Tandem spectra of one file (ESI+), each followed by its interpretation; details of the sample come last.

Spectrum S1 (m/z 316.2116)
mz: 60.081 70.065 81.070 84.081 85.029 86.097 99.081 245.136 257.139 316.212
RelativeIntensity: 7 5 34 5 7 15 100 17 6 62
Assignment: Best ion formula, uncertain: C16H30NO5+. The call may need more than this one scan. Eluted at 2.8 min.
Peak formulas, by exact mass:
  m/z 60.081 C3H10N+
  m/z 70.065 C4H8N+
  m/z 81.070 C6H9+
  m/z 84.081 C5H10N+
  m/z 85.029 C4H5O2+
  m/z 86.097 C5H12N+
  m/z 99.081 C6H11O+
  m/z 257.139 C13H21O5+ (loss of C3H9N)
  m/z 316.212 C16H30NO5+ precursor
Ranked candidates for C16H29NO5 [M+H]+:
  COC(=O)CCC(=O)OCCN1C(C)(C)CC(O)CC1(C)C: 36%
  C=C(CC(=O)OC)OOCCN1C(C)(C)CC(O)CC1(C)C: 4%
  something else: 60%

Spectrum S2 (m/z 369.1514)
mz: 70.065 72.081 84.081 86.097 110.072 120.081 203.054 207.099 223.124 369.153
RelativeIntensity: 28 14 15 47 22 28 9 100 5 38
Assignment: Mass differences fit C6H10O5 to 207.099. Fragments with one fitting formula: 120.081 C8H10N+, 110.072 C5H8N3+, 86.097 C5H12N+, 84.081 C5H10N+, 72.081 C4H10N+, 70.065 C4H8N+. Commonly read as 120.081 (phenylalanine immonium), 110.072 (histidine immonium), 86.097 (leucine or isoleucine immonium), though other structures fit. Formula candidates: C14H21N6O6+ 0.43. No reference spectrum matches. Eluted at 2.8 min.

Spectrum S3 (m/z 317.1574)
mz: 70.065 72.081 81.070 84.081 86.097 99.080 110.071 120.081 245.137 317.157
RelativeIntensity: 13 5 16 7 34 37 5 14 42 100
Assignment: Fragments with one fitting formula: 120.081 C8H10N+, 110.071 C5H8N3+, 99.080 C6H11O+, 86.097 C5H12N+, 84.081 C5H10N+, 81.070 C6H9+, 72.081 C4H10N+, 70.065 C4H8N+. Commonly read as 120.081 (phenylalanine immonium), 86.097 (leucine or isoleucine immonium), 84.081 (lysine or pipecolate immonium), though other structures fit. Formula: undetermined. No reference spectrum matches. Eluted at 2.9 min.

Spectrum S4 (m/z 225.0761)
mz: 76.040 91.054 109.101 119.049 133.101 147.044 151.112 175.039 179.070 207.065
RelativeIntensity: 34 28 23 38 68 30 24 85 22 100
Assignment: [M+H]+ of C11H12O5, probably Sinapic acid, COc1cc(C=CC(=O)O)cc(OC)c1O. Likely class: Cinnamic acids and derivatives. Eluted at 2.9 min.
Peak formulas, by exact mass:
  m/z 91.054 C7H7+ benzyl/tropylium
  m/z 109.101 C8H13+
  m/z 119.049 C8H7O+
  m/z 147.044 C9H7O2+ coumaroyl acylium
  m/z 175.039 C10H7O3+ (loss of CH6O2)
  m/z 179.070 C10H11O3+ (loss of CH2O2)
  m/z 207.065 C11H11O4+ (loss of H2O)
Ranked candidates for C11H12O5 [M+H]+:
  Sinapic acid, COc1cc(C=CC(=O)O)cc(OC)c1O: 89%
  something else: 11%

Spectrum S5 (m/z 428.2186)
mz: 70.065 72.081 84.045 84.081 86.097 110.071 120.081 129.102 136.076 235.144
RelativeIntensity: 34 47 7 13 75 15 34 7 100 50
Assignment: [M+H]+ of C23H29N3O5; a weak lead is Tyr-Val-Phe, CC(C)C(NC(=O)C(N)Cc1ccc(O)cc1)C(=O)NC(Cc1ccccc1)C(=O)O or something close to it. Likely class: Carboxylic acids and derivatives. Eluted at 3.0 min.
Peak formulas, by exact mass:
  m/z 70.065 C4H8N+
  m/z 72.081 C4H10N+
  m/z 84.045 C4H6NO+
  m/z 84.081 C5H10N+
  m/z 86.097 C5H12N+
  m/z 110.071 C5H8N3+
  m/z 120.081 C8H10N+
  m/z 129.102 C6H13N2O+
  m/z 136.076 C8H10NO+
  m/z 235.144 C13H19N2O2+
Ranked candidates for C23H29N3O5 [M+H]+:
  Tyr-Val-Phe, CC(C)C(NC(=O)C(N)Cc1ccc(O)cc1)C(=O)NC(Cc1ccccc1)C(=O)O: 68%
  something else: 32%

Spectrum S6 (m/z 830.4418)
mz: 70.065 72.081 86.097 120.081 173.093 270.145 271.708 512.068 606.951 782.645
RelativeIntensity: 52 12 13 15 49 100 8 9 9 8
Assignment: Fragments with one fitting formula: 173.093 C7H13N2O3+, 120.081 C8H10N+, 86.097 C5H12N+, 72.081 C4H10N+, 70.065 C4H8N+. Commonly read as 120.081 (phenylalanine immonium), 70.065 (proline immonium), though other structures fit. Formula: undetermined. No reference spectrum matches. Eluted at 3.0 min.

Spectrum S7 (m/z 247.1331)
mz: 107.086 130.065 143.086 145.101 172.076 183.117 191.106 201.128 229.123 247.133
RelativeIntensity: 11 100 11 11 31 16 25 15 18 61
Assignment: Ion formula C15H19O3+; adduct and structure open. Eluted at 3.0 min.

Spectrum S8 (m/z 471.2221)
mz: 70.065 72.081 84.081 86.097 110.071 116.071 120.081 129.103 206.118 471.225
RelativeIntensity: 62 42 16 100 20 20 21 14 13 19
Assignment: Fragments with one fitting formula: 129.103 C6H13N2O+, 120.081 C8H10N+, 116.071 C5H10NO2+, 110.071 C5H8N3+, 86.097 C5H12N+, 84.081 C5H10N+, 72.081 C4H10N+, 70.065 C4H8N+. Commonly read as 120.081 (phenylalanine immonium), 110.071 (histidine immonium), 86.097 (leucine or isoleucine immonium), though other structures fit. Formula: undetermined. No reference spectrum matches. Eluted at 3.0 min.

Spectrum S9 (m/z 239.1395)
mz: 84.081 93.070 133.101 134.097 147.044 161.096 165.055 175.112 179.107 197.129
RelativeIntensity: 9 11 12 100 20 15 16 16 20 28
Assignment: Best ion formula, uncertain: C12H19N2O3+. Eluted at 3.0 min.
Peak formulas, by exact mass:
  m/z 84.081 C5H10N+
  m/z 93.070 C7H9+
  m/z 133.101 C10H13+
  m/z 134.097 C9H12N+
  m/z 147.044 C9H7O2+ (loss of C3H12N2O)
  m/z 161.096 C11H13O+ (loss of CH6N2O2)
  m/z 165.055 C9H9O3+ (loss of C3H10N2)
  m/z 179.107 C11H15O2+ (loss of CH4N2O)
  m/z 197.129 C10H17N2O2+ (loss of C2H2O)

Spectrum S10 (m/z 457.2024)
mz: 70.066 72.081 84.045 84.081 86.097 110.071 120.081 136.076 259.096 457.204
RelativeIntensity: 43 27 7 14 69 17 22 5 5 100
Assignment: Fragments with one fitting formula: 136.076 C8H10NO+, 120.081 C8H10N+, 110.071 C5H8N3+, 86.097 C5H12N+, 84.081 C5H10N+, 84.045 C4H6NO+, 72.081 C4H10N+, 70.066 C4H8N+. Commonly read as 120.081 (phenylalanine immonium), 110.071 (histidine immonium), 86.097 (leucine or isoleucine immonium), though other structures fit. Formula: undetermined. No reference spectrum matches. Eluted at 3.1 min.

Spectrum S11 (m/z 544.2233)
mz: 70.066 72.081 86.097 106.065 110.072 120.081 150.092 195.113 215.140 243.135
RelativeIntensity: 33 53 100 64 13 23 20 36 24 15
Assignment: Fragments with one fitting formula: 150.092 C9H12NO+, 120.081 C8H10N+, 110.072 C5H8N3+, 106.065 C7H8N+, 86.097 C5H12N+, 72.081 C4H10N+, 70.066 C4H8N+. Commonly read as 120.081 (phenylalanine immonium), 86.097 (leucine or isoleucine immonium), 70.066 (proline immonium), though other structures fit. Formula candidates: C34H30N3O4+ 0.16. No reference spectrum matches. Eluted at 3.1 min.

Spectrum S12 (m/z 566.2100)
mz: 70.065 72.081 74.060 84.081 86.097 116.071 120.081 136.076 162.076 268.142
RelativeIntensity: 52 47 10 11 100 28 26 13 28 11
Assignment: Fragments with one fitting formula: 120.081 C8H10N+, 116.071 C5H10NO2+, 86.097 C5H12N+, 84.081 C5H10N+, 74.060 C3H8NO+, 72.081 C4H10N+, 70.065 C4H8N+. Commonly read as 120.081 (phenylalanine immonium), 86.097 (leucine or isoleucine immonium), 70.065 (proline immonium), though other structures fit. Formula: undetermined. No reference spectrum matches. Eluted at 3.1 min.

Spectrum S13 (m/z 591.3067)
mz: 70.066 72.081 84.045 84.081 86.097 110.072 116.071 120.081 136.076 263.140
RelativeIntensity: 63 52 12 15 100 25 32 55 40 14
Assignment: Fragments with one fitting formula: 136.076 C8H10NO+, 120.081 C8H10N+, 116.071 C5H10NO2+, 110.072 C5H8N3+, 86.097 C5H12N+, 84.081 C5H10N+, 84.045 C4H6NO+, 72.081 C4H10N+, 70.066 C4H8N+. Commonly read as 136.076 (tyrosine immonium), 120.081 (phenylalanine immonium), 110.072 (histidine immonium), though other structures fit. Formula candidates: C34H43N2O7+ 0.15. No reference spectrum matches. Eluted at 3.1 min.

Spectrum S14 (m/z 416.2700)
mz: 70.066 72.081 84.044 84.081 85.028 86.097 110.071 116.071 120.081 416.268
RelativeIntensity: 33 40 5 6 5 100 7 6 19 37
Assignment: Fragments with one fitting formula: 120.081 C8H10N+, 116.071 C5H10NO2+, 110.071 C5H8N3+, 86.097 C5H12N+, 84.081 C5H10N+, 72.081 C4H10N+, 70.066 C4H8N+. Commonly read as 120.081 (phenylalanine immonium), 86.097 (leucine or isoleucine immonium), 70.066 (proline immonium), though other structures fit. Formula: undetermined. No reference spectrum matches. Eluted at 3.1 min.

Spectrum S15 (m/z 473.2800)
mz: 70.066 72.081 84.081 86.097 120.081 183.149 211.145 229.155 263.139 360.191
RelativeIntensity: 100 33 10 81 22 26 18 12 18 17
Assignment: Fragments with one fitting formula: 120.081 C8H10N+, 86.097 C5H12N+, 84.081 C5H10N+, 72.081 C4H10N+, 70.066 C4H8N+. Commonly read as 120.081 (phenylalanine immonium), 86.097 (leucine or isoleucine immonium), 70.066 (proline immonium), though other structures fit. Formula candidates: C30H37N2O3+ 0.40; C22H41N4O5S+ 0.09. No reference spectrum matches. Eluted at 3.1 min.

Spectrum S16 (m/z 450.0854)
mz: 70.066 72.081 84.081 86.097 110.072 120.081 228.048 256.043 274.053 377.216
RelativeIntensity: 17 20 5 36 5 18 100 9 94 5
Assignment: Mass differences fit C6H8O6 to 274.053. Formula candidates: C20H20NO9S+ 0.65. Assuming C20H20NO9S+: assigned ions: 274.053 C14H12NO3S+, 256.043 C14H10NO2S+, 228.048 C13H10NOS+. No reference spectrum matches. Eluted at 3.2 min.

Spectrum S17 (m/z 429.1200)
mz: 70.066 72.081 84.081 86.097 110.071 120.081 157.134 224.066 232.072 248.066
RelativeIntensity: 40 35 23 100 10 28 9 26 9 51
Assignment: Fragments with one fitting formula: 157.134 C8H17N2O+, 120.081 C8H10N+, 110.071 C5H8N3+, 86.097 C5H12N+, 84.081 C5H10N+, 72.081 C4H10N+, 70.066 C4H8N+. Commonly read as 120.081 (phenylalanine immonium), 86.097 (leucine or isoleucine immonium), 84.081 (lysine or pipecolate immonium), though other structures fit. Formula candidates: C23H17N4O5+ 0.14. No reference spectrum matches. Eluted at 3.2 min.

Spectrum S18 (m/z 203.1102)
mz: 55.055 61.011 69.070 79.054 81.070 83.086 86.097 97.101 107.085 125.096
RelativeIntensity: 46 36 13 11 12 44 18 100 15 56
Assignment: Fragments with one fitting formula: 125.096 C8H13O+, 97.101 C7H13+, 83.086 C6H11+, 81.070 C6H9+, 69.070 C5H9+, 55.055 C4H7+. Formula: undetermined. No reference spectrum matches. Eluted at 3.2 min.

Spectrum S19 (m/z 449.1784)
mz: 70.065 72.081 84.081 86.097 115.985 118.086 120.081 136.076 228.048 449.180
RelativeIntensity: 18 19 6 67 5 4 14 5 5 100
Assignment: Fragments with one fitting formula: 136.076 C8H10NO+, 120.081 C8H10N+, 118.086 C5H12NO2+, 86.097 C5H12N+, 84.081 C5H10N+, 72.081 C4H10N+, 70.065 C4H8N+. Commonly read as 120.081 (phenylalanine immonium), 86.097 (leucine or isoleucine immonium), 70.065 (proline immonium), though other structures fit. Formula: undetermined. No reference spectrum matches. Eluted at 3.4 min.

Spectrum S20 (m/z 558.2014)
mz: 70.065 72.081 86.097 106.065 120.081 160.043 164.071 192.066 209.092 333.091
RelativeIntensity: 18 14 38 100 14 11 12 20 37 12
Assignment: C26H32N5O7S+; most likely C26H31N5O7S as [M+H]+. No structure assigned. Eluted at 3.4 min.
Peak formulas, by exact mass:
  m/z 70.065 C4H8N+
  m/z 72.081 C4H10N+
  m/z 86.097 C5H12N+
  m/z 106.065 C7H8N+
  m/z 120.081 C8H10N+
  m/z 160.043 C6H10NO2S+
  m/z 164.071 C9H10NO2+
  m/z 192.066 C10H10NO3+
  m/z 209.092 C10H13N2O3+
Ranked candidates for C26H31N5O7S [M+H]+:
  CC1(C)SC(C(NC(=O)C(N)c2ccccc2)C(=O)NC(C(=O)NCC(=O)O)c2ccccc2)NC1C(=O)O (in silico): 20%
  something else: 80%

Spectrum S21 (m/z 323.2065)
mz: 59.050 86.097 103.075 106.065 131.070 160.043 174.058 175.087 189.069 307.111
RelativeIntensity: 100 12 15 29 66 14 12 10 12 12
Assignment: Fragments with one fitting formula: 131.070 C6H11O3+, 106.065 C7H8N+, 103.075 C5H11O2+, 86.097 C5H12N+, 59.050 C3H7O+. Formula: undetermined. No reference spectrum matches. Eluted at 3.5 min.

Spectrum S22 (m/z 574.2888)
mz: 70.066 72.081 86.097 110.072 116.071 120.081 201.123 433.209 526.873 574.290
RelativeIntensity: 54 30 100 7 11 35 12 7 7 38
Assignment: Fragments with one fitting formula: 120.081 C8H10N+, 116.071 C5H10NO2+, 86.097 C5H12N+, 72.081 C4H10N+, 70.066 C4H8N+. Commonly read as 120.081 (phenylalanine immonium), 86.097 (leucine or isoleucine immonium), 70.066 (proline immonium), though other structures fit. Formula: undetermined. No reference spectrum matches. Eluted at 3.5 min.

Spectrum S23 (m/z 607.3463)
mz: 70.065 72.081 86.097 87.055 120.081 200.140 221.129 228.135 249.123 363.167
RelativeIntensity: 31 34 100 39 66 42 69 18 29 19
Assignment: Fragments with one fitting formula: 120.081 C8H10N+, 87.055 C3H7N2O+, 86.097 C5H12N+, 72.081 C4H10N+, 70.065 C4H8N+. Commonly read as 120.081 (phenylalanine immonium), 86.097 (leucine or isoleucine immonium), 70.065 (proline immonium), though other structures fit. Formula: undetermined. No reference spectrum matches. Eluted at 3.5 min.

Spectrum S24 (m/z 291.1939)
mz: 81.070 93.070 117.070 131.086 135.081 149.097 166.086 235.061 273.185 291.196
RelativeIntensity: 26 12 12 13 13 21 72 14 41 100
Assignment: Ion formula C18H27O3+; adduct and structure open. Eluted at 3.6 min.
Peak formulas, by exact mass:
  m/z 81.070 C6H9+
  m/z 93.070 C7H9+
  m/z 117.070 C9H9+
  m/z 131.086 C10H11+
  m/z 135.081 C9H11O+
  m/z 149.097 C10H13O+
  m/z 273.185 C18H25O2+ (loss of H2O)
  m/z 291.196 C18H27O3+ precursor

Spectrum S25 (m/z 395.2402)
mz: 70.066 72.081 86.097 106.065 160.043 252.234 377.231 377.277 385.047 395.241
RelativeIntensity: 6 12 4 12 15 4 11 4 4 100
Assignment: Mass differences fit H2O to 377.231. Fragments with one fitting formula: 106.065 C7H8N+, 86.097 C5H12N+, 72.081 C4H10N+, 70.066 C4H8N+. Commonly read as 86.097 (leucine or isoleucine immonium), 70.066 (proline immonium), though other structures fit. Formula: undetermined. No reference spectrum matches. Eluted at 3.6 min.

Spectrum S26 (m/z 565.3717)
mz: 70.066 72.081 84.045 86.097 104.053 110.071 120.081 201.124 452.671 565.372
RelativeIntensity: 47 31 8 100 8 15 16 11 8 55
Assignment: Fragments with one fitting formula: 120.081 C8H10N+, 110.071 C5H8N3+, 86.097 C5H12N+, 84.045 C4H6NO+, 72.081 C4H10N+, 70.066 C4H8N+. Commonly read as 120.081 (phenylalanine immonium), 110.071 (histidine immonium), 86.097 (leucine or isoleucine immonium), though other structures fit. Formula: undetermined. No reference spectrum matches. Eluted at 3.6 min.

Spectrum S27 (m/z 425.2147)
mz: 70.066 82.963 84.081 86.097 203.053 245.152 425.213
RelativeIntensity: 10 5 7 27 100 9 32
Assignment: Fragments with one fitting formula: 86.097 C5H12N+, 84.081 C5H10N+, 70.066 C4H8N+. Commonly read as 86.097 (leucine or isoleucine immonium), though other structures fit. Formula: undetermined. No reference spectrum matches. Eluted at 3.8 min.

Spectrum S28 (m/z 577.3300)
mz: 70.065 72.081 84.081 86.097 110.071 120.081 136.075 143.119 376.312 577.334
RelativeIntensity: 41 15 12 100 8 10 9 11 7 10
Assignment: Fragments with one fitting formula: 143.119 C7H15N2O+, 120.081 C8H10N+, 110.071 C5H8N3+, 86.097 C5H12N+, 84.081 C5H10N+, 72.081 C4H10N+, 70.065 C4H8N+. Commonly read as 86.097 (leucine or isoleucine immonium), 70.065 (proline immonium), though other structures fit. Formula: undetermined. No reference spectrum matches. Eluted at 3.8 min.

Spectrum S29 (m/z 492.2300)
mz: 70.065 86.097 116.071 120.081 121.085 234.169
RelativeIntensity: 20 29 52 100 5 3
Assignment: Fragments with one fitting formula: 120.081 C8H10N+, 116.071 C5H10NO2+, 86.097 C5H12N+, 70.065 C4H8N+. Commonly read as 120.081 (phenylalanine immonium), 86.097 (leucine or isoleucine immonium), 70.065 (proline immonium), though other structures fit. Formula: undetermined. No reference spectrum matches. Eluted at 3.8 min.

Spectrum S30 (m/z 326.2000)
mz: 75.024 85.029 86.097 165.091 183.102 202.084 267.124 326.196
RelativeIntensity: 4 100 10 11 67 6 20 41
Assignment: Fragments with one fitting formula: 86.097 C5H12N+, 85.029 C4H5O2+. Formula: undetermined. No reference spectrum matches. Eluted at 3.9 min.

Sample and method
Species: Mus musculus
Mass spectrometer: Q Exactive
Extract: methanol-water (1:1)
Method: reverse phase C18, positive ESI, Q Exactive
Data set: ABX 3D Mouse Plates 1-16
MassIVE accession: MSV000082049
